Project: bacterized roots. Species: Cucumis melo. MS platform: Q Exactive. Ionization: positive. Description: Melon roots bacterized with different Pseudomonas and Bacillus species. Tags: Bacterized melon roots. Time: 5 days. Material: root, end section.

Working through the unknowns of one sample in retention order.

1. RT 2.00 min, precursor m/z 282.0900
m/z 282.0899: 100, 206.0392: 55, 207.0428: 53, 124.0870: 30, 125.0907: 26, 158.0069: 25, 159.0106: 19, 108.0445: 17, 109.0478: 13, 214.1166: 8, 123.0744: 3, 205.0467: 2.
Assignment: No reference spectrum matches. Formula: undetermined. Fragments with one fitting formula: 124.0870 C6H10N3+, 108.0445 C6H6NO+.

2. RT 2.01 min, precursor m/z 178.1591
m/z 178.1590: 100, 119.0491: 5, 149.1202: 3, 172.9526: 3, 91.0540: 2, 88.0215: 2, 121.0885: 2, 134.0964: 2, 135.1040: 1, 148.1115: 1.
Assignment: Best ion formula, uncertain: C12H20N+. The call may need more than this one scan.

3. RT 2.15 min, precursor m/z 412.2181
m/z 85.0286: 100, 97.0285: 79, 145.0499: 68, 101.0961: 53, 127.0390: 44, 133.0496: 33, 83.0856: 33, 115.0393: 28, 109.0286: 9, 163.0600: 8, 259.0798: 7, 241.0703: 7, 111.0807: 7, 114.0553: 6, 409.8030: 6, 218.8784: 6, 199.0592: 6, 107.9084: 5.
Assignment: [M+NH4]+ of C17H30O10; probably 3-Hexenylvicianoside, CCC=CCCOC1OC(COC2OCC(O)C(O)C2O)C(O)C(O)C1O or a near isomer.
Candidates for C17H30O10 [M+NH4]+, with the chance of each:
  3-Hexenylvicianoside, CCC=CCCOC1OC(COC2OCC(O)C(O)C2O)C(O)C(O)C1O (39%)
  CCC=CCCOC1OC(COC2OC(CO)C(O)C2O)C(O)C(O)C1O (9%)
  CCC=CCCOC1OC(COC2OCC(O)(CO)C2O)C(O)C(O)C1O (4%)
  none of these (48%)
Peaks:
  83.0856 = C6H11+
  85.0286 = C4H5O2+
  97.0285 = C5H5O2+
  101.0961 = C6H13O+
  109.0286 = C6H5O2+
  111.0807 = C7H11O+
  115.0393 = C5H7O3+
  127.0390 = C6H7O3+
  133.0496 = C5H9O4+
  145.0499 = C6H9O4+
  163.0600 = C6H11O5+
  199.0592 = C9H11O5+

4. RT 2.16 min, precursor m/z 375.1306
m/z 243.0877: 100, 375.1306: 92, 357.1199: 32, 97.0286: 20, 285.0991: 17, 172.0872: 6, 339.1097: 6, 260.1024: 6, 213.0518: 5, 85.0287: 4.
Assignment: Ion C17H19N4O6+, likely [M+H]+ of C17H18N4O6; structure open. Likely class: Pteridines and derivatives.
Candidates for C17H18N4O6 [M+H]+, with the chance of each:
  Vitamin B2 aldehyde, Cc1cc2nc3c(=O)[nH]c(=O)nc-3n(CC(O)C(O)C(O)C=O)c2cc1C (30%)
  Cc1cc2nc3c(=O)[nH]c(=O)nc-3n(CC3OC(O)C(O)C3O)c2cc1C (14%)
  none of these (56%)
Peaks:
  97.0286 = C5H5O2+
  172.0872 = C10H10N3+
  243.0877 = C12H11N4O2+
  260.1024 = C13H14N3O3+
  285.0991 = C14H13N4O3+ (loss of C3H6O3)
  339.1097 = C17H15N4O4+ (loss of 2 H2O)
  357.1199 = C17H17N4O5+ (loss of H2O)
  375.1306 = C17H19N4O6+ precursor

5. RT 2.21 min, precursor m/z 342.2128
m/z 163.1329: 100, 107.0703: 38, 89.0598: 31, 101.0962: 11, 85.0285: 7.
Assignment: [M+NH4]+ of C14H28O8; probably CCCCOCCOCCOC1OC(CO)C(O)C(O)C1O or a near isomer.
Candidates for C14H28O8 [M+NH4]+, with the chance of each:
  CCCCOCCOCCOC1OC(CO)C(O)C(O)C1O (74%)
  none of these (26%)
Peaks:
  85.0285 = C4H5O2+
  89.0598 = C4H9O2+
  101.0962 = C6H13O+
  107.0703 = C4H11O3+
  163.1329 = C8H19O3+

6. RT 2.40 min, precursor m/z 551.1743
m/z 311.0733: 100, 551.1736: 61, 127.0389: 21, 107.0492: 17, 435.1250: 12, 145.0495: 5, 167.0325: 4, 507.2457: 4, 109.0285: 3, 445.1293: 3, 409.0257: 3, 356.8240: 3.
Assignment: Ion C24H32NaO13+, likely [M+Na]+ of C24H32O13; structure open.
Peaks:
  107.0492 = C7H7O+
  127.0389 = C6H7O3+
  145.0495 = C6H9O4+
  311.0733 = C12H16NaO8+
  435.1250 = C19H24NaO10+
  551.1736 = C24H32NaO13+ precursor

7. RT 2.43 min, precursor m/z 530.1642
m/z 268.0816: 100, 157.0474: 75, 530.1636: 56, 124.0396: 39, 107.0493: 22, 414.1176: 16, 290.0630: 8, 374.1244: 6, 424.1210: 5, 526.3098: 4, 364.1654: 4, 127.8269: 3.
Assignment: Best ion formula, uncertain: C24H29NNaO11+.
Peaks:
  107.0493 = C7H7O+
  124.0396 = C6H6NO2+
  157.0474 = C5H10NaO4+
  268.0816 = C12H14NO6+
  290.0630 = C12H13NNaO6+
  374.1244 = C19H20NO7+
  424.1210 = C17H23NNaO10+
  530.1636 = C24H29NNaO11+ precursor

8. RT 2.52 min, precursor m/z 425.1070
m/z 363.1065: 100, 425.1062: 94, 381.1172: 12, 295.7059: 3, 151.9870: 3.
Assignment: Best ion formula, uncertain: C18H18N4NaO7+.
Candidates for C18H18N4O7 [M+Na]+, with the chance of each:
  Nc1[nH]c(=O)c(C(=O)O)c(-c2cc([N+](=O)[O-])ccc2N2CCCCC2)c1C(=O)O (12%)
  Nc1[nH]c(=O)c(C(=O)O)c(-c2ccc(N3CCCCC3)c([N+](=O)[O-])c2)c1C(=O)O (3%)
  none of these (85%)
Peaks:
  363.1065 = C17H16N4NaO4+ (loss of CH2O3)
  381.1172 = C17H18N4NaO5+ (loss of CO2)
  425.1062 = C18H18N4NaO7+ precursor

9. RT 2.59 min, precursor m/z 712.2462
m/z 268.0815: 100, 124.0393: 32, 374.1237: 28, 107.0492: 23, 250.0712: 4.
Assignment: Best ion formula, uncertain: C30H43NNaO17+. This ion alone may not settle the call.
Peaks:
  107.0492 = C7H7O+
  124.0393 = C6H6NO2+
  250.0712 = C12H12NO5+
  268.0815 = C12H14NO6+
  374.1237 = C19H20NO7+

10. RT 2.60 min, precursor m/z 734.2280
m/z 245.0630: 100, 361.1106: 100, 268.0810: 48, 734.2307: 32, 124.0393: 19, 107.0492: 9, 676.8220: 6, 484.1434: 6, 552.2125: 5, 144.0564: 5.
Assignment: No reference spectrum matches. Ranked ion formulas (unconfirmed): C32H41NNaO17+ (score 0.74, explains 94%). Top candidate: [M+Na]+ of C32H41NO17. Under C32H41NNaO17+: assigned ions: 361.1106 C13H22NaO10+, 268.0810 C12H14NO6+, 245.0630 C8H14NaO7+, 124.0393 C6H6NO2+, 107.0492 C7H7O+.

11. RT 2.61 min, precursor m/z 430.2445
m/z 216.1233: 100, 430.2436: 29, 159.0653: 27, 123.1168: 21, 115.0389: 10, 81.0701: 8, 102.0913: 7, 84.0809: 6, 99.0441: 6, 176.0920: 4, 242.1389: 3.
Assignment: Likely COC(=O)CCC(=O)OCCN1C(C)(C)CC(OC(=O)CCC(=O)OC)CC1(C)C (C21H35NO8, [M+H]+).
Candidates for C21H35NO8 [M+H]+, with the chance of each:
  COC(=O)CCC(=O)OCCN1C(C)(C)CC(OC(=O)CCC(=O)OC)CC1(C)C (78%)
  none of these (22%)
Peaks:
  81.0701 = C6H9+
  84.0809 = C5H10N+ tetrahydropyridinium (piperidine type)
  99.0441 = C5H7O2+
  102.0913 = C5H12NO+
  115.0389 = C5H7O3+ from *C(=O)CCC(=O)OC
  123.1168 = C9H15+
  159.0653 = C7H11O4+ from *CCOC(=O)CCC(=O)OC
  216.1233 = C10H18NO4+
  430.2436 = C21H36NO8+ precursor

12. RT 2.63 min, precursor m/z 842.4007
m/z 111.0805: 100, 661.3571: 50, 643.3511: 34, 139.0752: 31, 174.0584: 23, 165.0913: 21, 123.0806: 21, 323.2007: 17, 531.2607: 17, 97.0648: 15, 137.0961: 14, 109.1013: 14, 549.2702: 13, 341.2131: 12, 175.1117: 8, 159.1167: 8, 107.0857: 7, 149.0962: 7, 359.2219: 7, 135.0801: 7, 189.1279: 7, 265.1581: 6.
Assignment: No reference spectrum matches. Formula: undetermined. Fragments with one fitting formula: 165.0913 C10H13O2+, 159.1167 C12H15+, 149.0962 C10H13O+, 137.0961 C9H13O+, 135.0801 C9H11O+, 123.0806 C8H11O+, 111.0805 C7H11O+, 109.1013 C8H13+, 107.0857 C8H11+, 97.0648 C6H9O+.

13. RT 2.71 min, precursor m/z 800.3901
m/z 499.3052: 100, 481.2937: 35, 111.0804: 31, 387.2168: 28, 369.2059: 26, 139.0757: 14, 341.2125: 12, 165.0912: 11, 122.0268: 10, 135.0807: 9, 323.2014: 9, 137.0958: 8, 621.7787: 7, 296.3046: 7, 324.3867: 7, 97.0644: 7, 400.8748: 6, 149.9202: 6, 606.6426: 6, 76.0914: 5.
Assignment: Best ion formula, uncertain: C39H62NO14S+.
Peaks:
  97.0644 = C6H9O+
  111.0804 = C7H11O+
  122.0268 = C3H8NO2S+
  135.0807 = C9H11O+
  137.0958 = C9H13O+
  139.0757 = C8H11O2+
  165.0912 = C10H13O2+
  323.2014 = C22H27O2+
  341.2125 = C22H29O3+
  369.2059 = C23H29O4+
  387.2168 = C23H31O5+
  481.2937 = C30H41O5+
  499.3052 = C30H43O6+

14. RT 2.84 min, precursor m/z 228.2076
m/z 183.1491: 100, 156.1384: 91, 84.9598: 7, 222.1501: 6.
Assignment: Best ion formula, uncertain: C12H26N3O+. A better scan would help confirm this.
Peaks:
  156.1384 = C9H18NO+ (loss of C3H8N2)
  183.1491 = C10H19N2O+ (loss of C2H7N)

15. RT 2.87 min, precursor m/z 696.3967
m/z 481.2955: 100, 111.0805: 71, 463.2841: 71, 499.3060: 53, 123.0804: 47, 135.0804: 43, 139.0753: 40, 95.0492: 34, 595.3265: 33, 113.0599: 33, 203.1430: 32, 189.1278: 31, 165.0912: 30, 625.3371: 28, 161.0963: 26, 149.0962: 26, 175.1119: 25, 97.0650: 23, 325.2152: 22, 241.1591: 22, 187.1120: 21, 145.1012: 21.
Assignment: Ion C36H58NO12+, likely [M+NH4]+ of C36H54O12; structure open.
Candidates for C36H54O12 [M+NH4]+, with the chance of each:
  arvenin III, CC(C)(O)C=CC(=O)C(C)(O)C1C(O)CC2(C)C3CC=C4C(CC(OC5OC(CO)C(O)C(O)C5O)C(=O)C4(C)C)C3(C)C(=O)CC12C (12%)
  none of these (88%)
Peaks:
  95.0492 = C6H7O+
  97.0650 = C6H9O+
  111.0805 = C7H11O+
  113.0599 = C6H9O2+
  123.0804 = C8H11O+
  135.0804 = C9H11O+
  139.0753 = C8H11O2+
  145.1012 = C11H13+
  149.0962 = C10H13O+
  161.0963 = C11H13O+
  165.0912 = C10H13O2+
  175.1119 = C12H15O+
  187.1120 = C13H15O+
  189.1278 = C13H17O+
  203.1430 = C14H19O+
  241.1591 = C17H21O+
  325.2152 = C22H29O2+
  499.3060 = C30H43O6+
  595.3265 = C35H47O8+
  625.3371 = C36H49O9+ (loss of H9NO3)

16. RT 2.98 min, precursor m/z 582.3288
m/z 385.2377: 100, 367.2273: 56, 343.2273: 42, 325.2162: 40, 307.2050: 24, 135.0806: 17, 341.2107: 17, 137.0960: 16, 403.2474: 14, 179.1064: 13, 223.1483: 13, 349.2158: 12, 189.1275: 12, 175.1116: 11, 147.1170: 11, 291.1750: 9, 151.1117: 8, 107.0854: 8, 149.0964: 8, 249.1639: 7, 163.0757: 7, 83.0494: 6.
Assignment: [M+NH4]+ of C30H44O10; a weak lead is CC(=O)C1C(O)CC2(C)C3CC=C4C(CC(OC5OC(CO)C(O)C(O)C5O)C(=O)C4(C)C)C3(C)C(=O)CC12C or something close to it.
Candidates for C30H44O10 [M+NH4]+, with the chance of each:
  CC(=O)C1C(O)CC2(C)C3CC=C4C(CC(OC5OC(CO)C(O)C(O)C5O)C(=O)C4(C)C)C3(C)C(=O)CC12C (39%)
  none of these (61%)
Peaks:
  83.0494 = C5H7O+
  107.0854 = C8H11+
  135.0806 = C9H11O+
  137.0960 = C9H13O+
  147.1170 = C11H15+
  149.0964 = C10H13O+
  151.1117 = C10H15O+
  163.0757 = C10H11O2+
  175.1116 = C12H15O+
  179.1064 = C11H15O2+
  189.1275 = C13H17O+
  223.1483 = C17H19+
  249.1639 = C19H21+
  291.1750 = C21H23O+
  307.2050 = C22H27O+
  325.2162 = C22H29O2+
  341.2107 = C22H29O3+
  343.2273 = C22H31O3+
  385.2377 = C24H33O4+
  403.2474 = C24H35O5+

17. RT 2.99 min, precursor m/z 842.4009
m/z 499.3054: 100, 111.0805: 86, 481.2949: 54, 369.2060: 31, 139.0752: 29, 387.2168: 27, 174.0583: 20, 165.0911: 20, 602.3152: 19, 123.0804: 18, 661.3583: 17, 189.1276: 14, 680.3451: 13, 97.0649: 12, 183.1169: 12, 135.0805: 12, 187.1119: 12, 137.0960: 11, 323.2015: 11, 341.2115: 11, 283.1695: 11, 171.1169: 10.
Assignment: Best ion formula, uncertain: C41H64NO15S+.
Peaks:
  97.0649 = C6H9O+
  111.0805 = C7H11O+
  123.0804 = C8H11O+
  135.0805 = C9H11O+
  137.0960 = C9H13O+
  139.0752 = C8H11O2+
  165.0911 = C10H13O2+
  171.1169 = C13H15+
  174.0583 = C7H12NO2S+
  183.1169 = C14H15+
  187.1119 = C13H15O+
  189.1276 = C13H17O+
  283.1695 = C19H23O2+
  323.2015 = C22H27O2+
  341.2115 = C22H29O3+
  369.2060 = C23H29O4+
  387.2168 = C23H31O5+
  481.2949 = C30H41O5+
  499.3054 = C30H43O6+
  680.3451 = C35H54NO10S+

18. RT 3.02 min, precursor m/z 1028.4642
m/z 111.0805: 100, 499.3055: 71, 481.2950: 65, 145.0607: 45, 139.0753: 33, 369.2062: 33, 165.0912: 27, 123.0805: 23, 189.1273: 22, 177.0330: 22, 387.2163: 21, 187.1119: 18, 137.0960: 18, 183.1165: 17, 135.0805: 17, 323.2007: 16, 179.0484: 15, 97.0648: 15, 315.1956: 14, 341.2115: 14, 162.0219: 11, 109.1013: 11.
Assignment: Ion C48H74N3O19S+, likely [M+H]+ of C48H73N3O19S; structure open.
Peaks:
  97.0648 = C6H9O+
  109.1013 = C8H13+
  111.0805 = C7H11O+
  123.0805 = C8H11O+
  135.0805 = C9H11O+
  137.0960 = C9H13O+
  139.0753 = C8H11O2+
  145.0607 = C5H9N2O3+
  162.0219 = C5H8NO3S+
  165.0912 = C10H13O2+
  183.1165 = C14H15+
  187.1119 = C13H15O+
  189.1273 = C13H17O+
  315.1956 = C20H27O3+

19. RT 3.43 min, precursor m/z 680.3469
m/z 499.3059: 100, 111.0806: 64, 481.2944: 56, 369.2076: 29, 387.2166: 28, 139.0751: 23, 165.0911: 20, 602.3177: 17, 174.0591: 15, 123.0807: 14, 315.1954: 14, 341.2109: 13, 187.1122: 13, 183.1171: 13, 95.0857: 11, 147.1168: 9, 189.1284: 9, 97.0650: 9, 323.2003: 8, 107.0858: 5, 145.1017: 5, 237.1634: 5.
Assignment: Best ion formula, uncertain: C35H54NO10S+. This ion alone may not settle the call.
Peaks:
  95.0857 = C7H11+
  97.0650 = C6H9O+
  107.0858 = C8H11+
  111.0806 = C7H11O+
  123.0807 = C8H11O+
  139.0751 = C8H11O2+
  145.1017 = C11H13+
  147.1168 = C11H15+
  165.0911 = C10H13O2+
  174.0591 = C7H12NO2S+
  183.1171 = C14H15+
  187.1122 = C13H15O+
  189.1284 = C13H17O+
  237.1634 = C18H21+
  315.1954 = C20H27O3+
  323.2003 = C22H27O2+
  341.2109 = C22H29O3+
  369.2076 = C26H27NO+•
  387.2166 = C23H31O5+
  481.2944 = C30H41O5+
  499.3059 = C30H43O6+

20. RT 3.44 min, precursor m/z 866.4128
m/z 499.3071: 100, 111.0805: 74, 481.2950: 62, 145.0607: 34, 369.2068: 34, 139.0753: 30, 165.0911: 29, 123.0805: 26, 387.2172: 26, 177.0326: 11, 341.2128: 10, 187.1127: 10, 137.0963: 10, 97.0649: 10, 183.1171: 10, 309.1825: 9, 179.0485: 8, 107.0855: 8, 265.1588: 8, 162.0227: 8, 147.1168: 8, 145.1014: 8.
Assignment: Best ion formula, uncertain: C42H64N3O14S+.
Candidates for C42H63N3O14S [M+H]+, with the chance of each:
  CC(=O)OC(C)(C)C(CC(=O)C(C)(O)C1C(O)CC2(C)C3CC=C4C(CC(O)C(=O)C4(C)C)C3(C)C(=O)CC12C)SCC(NC(=O)CCC(N)C(=O)O)C(=O)NCC(=O)O (in silico) (15%)
  none of these (85%)
Peaks:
  97.0649 = C6H9O+
  107.0855 = C8H11+
  111.0805 = C7H11O+
  123.0805 = C8H11O+
  137.0963 = C9H13O+
  139.0753 = C8H11O2+
  145.0607 = C5H9N2O3+
  145.1014 = C11H13+
  147.1168 = C11H15+
  162.0227 = C5H8NO3S+
  165.0911 = C10H13O2+
  183.1171 = C14H15+
  187.1127 = C13H15O+
  499.3071 = C30H43O6+

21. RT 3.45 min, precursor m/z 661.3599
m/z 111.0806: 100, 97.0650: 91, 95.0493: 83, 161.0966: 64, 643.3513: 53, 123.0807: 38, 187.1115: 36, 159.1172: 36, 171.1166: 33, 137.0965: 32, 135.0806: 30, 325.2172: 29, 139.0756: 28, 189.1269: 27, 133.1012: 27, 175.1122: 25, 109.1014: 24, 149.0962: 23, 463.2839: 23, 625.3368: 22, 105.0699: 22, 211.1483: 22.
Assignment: Ion C36H53O11+, likely [M+H]+ of C36H52O11; structure open.
Peaks:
  95.0493 = C6H7O+
  97.0650 = C6H9O+
  105.0699 = C8H9+
  109.1014 = C8H13+
  111.0806 = C7H11O+
  123.0807 = C8H11O+
  133.1012 = C10H13+
  135.0806 = C9H11O+
  137.0965 = C9H13O+
  139.0756 = C8H11O2+
  149.0962 = C10H13O+
  159.1172 = C12H15+
  161.0966 = C11H13O+
  171.1166 = C13H15+
  175.1122 = C12H15O+
  187.1115 = C13H15O+
  189.1269 = C13H17O+
  211.1483 = C16H19+
  325.2172 = C22H29O2+
  463.2839 = C30H39O4+
  625.3368 = C36H49O9+ (loss of 2 H2O)

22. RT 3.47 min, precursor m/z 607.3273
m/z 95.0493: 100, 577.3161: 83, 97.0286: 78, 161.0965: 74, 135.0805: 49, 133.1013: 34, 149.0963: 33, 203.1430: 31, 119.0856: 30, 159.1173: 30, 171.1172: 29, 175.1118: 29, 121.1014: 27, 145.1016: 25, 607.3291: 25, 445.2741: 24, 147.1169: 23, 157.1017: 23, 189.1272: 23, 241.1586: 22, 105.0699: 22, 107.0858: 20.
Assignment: Best ion formula, uncertain: C36H47O8+. This ion alone may not settle the call.
Peaks:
  95.0493 = C6H7O+
  97.0286 = C5H5O2+
  105.0699 = C8H9+
  107.0858 = C8H11+
  119.0856 = C9H11+
  121.1014 = C9H13+
  133.1013 = C10H13+
  135.0805 = C9H11O+
  145.1016 = C11H13+
  147.1169 = C11H15+
  149.0963 = C10H13O+
  157.1017 = C12H13+
  159.1173 = C12H15+
  161.0965 = C11H13O+
  171.1172 = C13H15+
  175.1118 = C12H15O+
  189.1272 = C13H17O+
  203.1430 = C14H19O+
  241.1586 = C17H21O+
  445.2741 = C30H37O3+
  577.3161 = C35H45O7+ (loss of CH2O)
  607.3291 = C36H47O8+ precursor
